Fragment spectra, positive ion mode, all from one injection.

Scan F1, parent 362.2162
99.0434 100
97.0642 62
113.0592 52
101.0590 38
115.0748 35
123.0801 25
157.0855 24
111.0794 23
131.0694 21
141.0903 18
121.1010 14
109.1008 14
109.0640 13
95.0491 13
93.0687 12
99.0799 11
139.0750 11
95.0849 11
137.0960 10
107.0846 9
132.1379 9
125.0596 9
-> Likely formula C17H28O7 ([M+NH4]+, ion C17H32NO7+). (p = 0.79). Observed at 6.0 min.
Peak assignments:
93.0687: C7H9+
95.0491: C6H7O+
95.0849: C7H11+
97.0642: C6H9O+
99.0434: C5H7O2+
99.0799: C6H11O+
101.0590: C5H9O2+
107.0846: C8H11+
109.0640: C7H9O+
109.1008: C8H13+
111.0794: C7H11O+
113.0592: C6H9O2+
115.0748: C6H11O2+
121.1010: C9H13+
123.0801: C8H11O+
125.0596: C7H9O2+
131.0694: C6H11O3+
137.0960: C9H13O+
139.0750: C8H11O2+
141.0903: C8H13O2+
157.0855: C8H13O3+

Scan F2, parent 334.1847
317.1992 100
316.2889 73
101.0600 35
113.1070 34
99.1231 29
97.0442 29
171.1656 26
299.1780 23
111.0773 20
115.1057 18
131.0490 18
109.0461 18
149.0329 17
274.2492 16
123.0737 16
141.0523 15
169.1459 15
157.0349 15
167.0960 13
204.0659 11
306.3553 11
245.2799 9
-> Ion formula C15H28NO7+; adduct and structure open. This scan alone may not settle the call. Some main peaks are unassigned, so the spectrum may be mixed. Observed at 6.2 min.

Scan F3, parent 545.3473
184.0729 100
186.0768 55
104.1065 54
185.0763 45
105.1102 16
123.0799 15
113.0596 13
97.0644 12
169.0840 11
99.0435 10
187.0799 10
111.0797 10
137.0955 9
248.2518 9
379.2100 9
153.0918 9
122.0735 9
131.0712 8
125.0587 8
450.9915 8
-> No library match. No formula scored well. By mass alone: 137.0955 C9H13O+, 123.0799 C8H11O+, 113.0596 C6H9O2+, 104.1065 C5H14NO+, 99.0435 C5H7O2+, 97.0644 C6H9O+. Observed at 6.1 min.

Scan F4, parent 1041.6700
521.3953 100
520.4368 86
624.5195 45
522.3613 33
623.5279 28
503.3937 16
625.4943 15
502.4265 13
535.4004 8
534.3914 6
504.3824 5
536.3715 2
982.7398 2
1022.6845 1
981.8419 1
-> Tentative composition C52H101N2O14P2+. What was isolated is the M+2 isotope of that ion. Observed at 6.9 min.

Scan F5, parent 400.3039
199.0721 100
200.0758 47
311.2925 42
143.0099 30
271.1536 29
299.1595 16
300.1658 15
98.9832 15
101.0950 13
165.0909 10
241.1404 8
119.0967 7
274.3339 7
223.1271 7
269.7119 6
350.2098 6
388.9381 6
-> Tentative composition C22H42NO5+. This scan alone may not settle the call. Observed at 6.3 min.

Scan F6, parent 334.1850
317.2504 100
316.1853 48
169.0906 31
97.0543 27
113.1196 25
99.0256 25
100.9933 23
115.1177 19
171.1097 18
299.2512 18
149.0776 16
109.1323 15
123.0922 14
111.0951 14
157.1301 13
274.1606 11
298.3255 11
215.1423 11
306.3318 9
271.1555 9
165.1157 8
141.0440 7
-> Ion formula C15H28NO7+; adduct and structure open. This scan alone may not settle the call. Some main peaks are unassigned, so the spectrum may be mixed. Observed at 6.5 min.

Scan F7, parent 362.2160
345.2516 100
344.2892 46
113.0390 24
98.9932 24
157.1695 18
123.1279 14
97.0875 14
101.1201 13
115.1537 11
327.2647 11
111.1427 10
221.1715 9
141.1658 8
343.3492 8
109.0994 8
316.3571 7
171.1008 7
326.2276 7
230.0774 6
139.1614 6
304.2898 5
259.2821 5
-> Ion formula C17H32NO7+; adduct and structure open. This scan alone may not settle the call. Observed at 6.4 min.

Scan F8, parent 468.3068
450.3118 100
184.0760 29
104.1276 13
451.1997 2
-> Ion formula C22H47NO7P+; adduct and structure open. Some main peaks are unassigned, so the spectrum may be mixed. Observed at 6.2 min.

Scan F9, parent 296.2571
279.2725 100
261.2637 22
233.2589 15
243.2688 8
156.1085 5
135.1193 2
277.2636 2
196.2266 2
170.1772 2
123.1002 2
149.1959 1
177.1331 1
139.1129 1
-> Ion formula C18H34NO2+; adduct and structure open. This scan alone may not settle the call. Some main peaks are unassigned, so the spectrum may be mixed. Observed at 6.4 min.

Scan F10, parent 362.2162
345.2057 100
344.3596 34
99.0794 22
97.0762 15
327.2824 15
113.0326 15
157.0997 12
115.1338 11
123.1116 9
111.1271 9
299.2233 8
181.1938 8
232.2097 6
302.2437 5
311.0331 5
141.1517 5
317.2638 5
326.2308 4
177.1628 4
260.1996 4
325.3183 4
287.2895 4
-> Ion formula C17H32NO7+; adduct and structure open. This scan alone may not settle the call. Some main peaks are unassigned, so the spectrum may be mixed. Observed at 6.0 min.

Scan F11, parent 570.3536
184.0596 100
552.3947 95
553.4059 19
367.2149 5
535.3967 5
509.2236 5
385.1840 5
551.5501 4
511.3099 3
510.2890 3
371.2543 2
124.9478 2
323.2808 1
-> Tentative composition C30H53NO7P+. This scan alone may not settle the call. Some main peaks are unassigned, so the spectrum may be mixed. Observed at 6.8 min.

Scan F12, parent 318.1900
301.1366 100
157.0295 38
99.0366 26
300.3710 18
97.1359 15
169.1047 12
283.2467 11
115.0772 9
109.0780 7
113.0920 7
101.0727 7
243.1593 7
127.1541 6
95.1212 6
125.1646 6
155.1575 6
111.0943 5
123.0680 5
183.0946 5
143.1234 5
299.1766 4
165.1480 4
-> Ion formula C15H28NO6+; adduct and structure open. This scan alone may not settle the call. Some main peaks are unassigned, so the spectrum may be mixed. Observed at 6.4 min.

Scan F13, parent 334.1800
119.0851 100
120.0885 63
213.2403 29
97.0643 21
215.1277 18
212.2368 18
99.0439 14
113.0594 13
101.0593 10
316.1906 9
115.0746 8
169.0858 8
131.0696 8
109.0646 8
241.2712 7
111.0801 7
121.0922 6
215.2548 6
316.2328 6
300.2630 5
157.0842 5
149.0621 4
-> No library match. No formula scored well. By mass alone: 169.0858 C9H13O3+, 131.0696 C6H11O3+, 119.0851 C9H11+, 113.0594 C6H9O2+, 111.0801 C7H11O+, 109.0646 C7H9O+, 101.0593 C5H9O2+, 99.0439 C5H7O2+, 97.0643 C6H9O+. Observed at 7.1 min.

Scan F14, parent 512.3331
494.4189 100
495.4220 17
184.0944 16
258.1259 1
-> Tentative composition C24H51NO8P+. This scan alone may not settle the call. Some main peaks are unassigned, so the spectrum may be mixed. Observed at 6.7 min.

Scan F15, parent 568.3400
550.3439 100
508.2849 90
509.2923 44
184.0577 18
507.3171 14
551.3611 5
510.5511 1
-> Ion formula C30H51NO7P+; adduct and structure open. This scan alone may not settle the call. Observed at 6.7 min.

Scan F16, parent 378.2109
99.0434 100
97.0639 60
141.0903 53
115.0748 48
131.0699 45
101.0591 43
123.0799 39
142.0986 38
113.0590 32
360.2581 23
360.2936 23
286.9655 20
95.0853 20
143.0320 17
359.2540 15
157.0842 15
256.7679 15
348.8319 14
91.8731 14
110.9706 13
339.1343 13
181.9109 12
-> Tentative composition C17H32NO8+. The call may need more than this one scan. (p = 0.62). Observed at 6.2 min.
Peak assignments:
95.0853: C7H11+
97.0639: C6H9O+
99.0434: C5H7O2+
101.0591: C5H9O2+
113.0590: C6H9O2+
115.0748: C6H11O2+
123.0799: C8H11O+
131.0699: C6H11O3+
141.0903: C8H13O2+

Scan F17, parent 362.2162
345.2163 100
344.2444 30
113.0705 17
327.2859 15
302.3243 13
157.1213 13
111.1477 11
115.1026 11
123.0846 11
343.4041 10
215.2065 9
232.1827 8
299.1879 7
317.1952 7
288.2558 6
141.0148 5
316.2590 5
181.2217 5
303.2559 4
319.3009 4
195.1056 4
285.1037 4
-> Ion formula C17H32NO7+; adduct and structure open. This scan alone may not settle the call. Observed at 6.2 min.

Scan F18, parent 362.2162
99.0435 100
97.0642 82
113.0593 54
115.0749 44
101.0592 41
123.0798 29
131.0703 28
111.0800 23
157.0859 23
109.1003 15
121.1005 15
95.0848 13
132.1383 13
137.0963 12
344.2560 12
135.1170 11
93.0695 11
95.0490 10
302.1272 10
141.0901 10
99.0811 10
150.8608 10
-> Likely formula C17H28O7 ([M+NH4]+, ion C17H32NO7+). (p = 0.79). Observed at 6.2 min.
Peak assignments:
93.0695: C7H9+
95.0490: C6H7O+
95.0848: C7H11+
97.0642: C6H9O+
99.0435: C5H7O2+
99.0811: C6H11O+
101.0592: C5H9O2+
109.1003: C8H13+
111.0800: C7H11O+
113.0593: C6H9O2+
115.0749: C6H11O2+
121.1005: C9H13+
123.0798: C8H11O+
131.0703: C6H11O3+
135.1170: C10H15+
137.0963: C9H13O+
141.0901: C8H13O2+
157.0859: C8H13O3+

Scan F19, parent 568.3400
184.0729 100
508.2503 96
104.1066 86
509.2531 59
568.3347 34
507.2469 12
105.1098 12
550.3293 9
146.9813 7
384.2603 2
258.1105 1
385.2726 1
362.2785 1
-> A weak lead: LPC 22:6, C30H50NO7P, [M+H]+. (p = 0.56). Observed at 6.7 min.
Peak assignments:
104.1066: C5H14NO+
184.0729: C5H15NO4P+
550.3293: C30H49NO6P+
568.3347: C30H51NO7P+ precursor

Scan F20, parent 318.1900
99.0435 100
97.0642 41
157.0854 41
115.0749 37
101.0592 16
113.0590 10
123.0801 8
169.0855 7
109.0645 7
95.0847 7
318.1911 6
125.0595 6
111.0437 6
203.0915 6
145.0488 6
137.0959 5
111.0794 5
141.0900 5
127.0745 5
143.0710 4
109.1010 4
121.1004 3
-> Likely formula C15H24O6 ([M+NH4]+, ion C15H28NO6+). (p = 0.87). Observed at 6.4 min.
Peak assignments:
95.0847: C7H11+
97.0642: C6H9O+
99.0435: C5H7O2+
101.0592: C5H9O2+
109.0645: C7H9O+
111.0437: C6H7O2+
111.0794: C7H11O+
113.0590: C6H9O2+
115.0749: C6H11O2+
123.0801: C8H11O+
125.0595: C7H9O2+
127.0745: C7H11O2+
137.0959: C9H13O+
141.0900: C8H13O2+
145.0488: C6H9O4+
157.0854: C8H13O3+
169.0855: C9H13O3+
203.0915: C9H15O5+
318.1911: C15H28NO6+ precursor
Possible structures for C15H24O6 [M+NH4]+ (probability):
CC=COC1C(C2COC(C)(C)O2)OC2OC(C)(C)OC21 0.11
other 0.89

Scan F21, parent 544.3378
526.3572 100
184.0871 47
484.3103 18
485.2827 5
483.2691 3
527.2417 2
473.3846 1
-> Tentative composition C28H51NO7P+. This scan alone may not settle the call. Some main peaks are unassigned, so the spectrum may be mixed. Observed at 6.7 min.

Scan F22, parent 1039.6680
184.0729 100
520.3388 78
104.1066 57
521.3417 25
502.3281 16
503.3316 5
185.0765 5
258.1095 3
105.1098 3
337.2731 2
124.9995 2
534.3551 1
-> Tentative composition C52H101N2O14P2+. Likely class: Glycerophospholipids. (p = 0.84). Observed at 6.9 min.
Peak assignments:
104.1066: C5H14NO+
184.0729: C5H15NO4P+

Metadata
Organism: Homo sapiens
Mass spectrometer: LTQ Velos ETD
Method: LC-MS/MS lipidomics, positive mode
Material: blood plasma
Study: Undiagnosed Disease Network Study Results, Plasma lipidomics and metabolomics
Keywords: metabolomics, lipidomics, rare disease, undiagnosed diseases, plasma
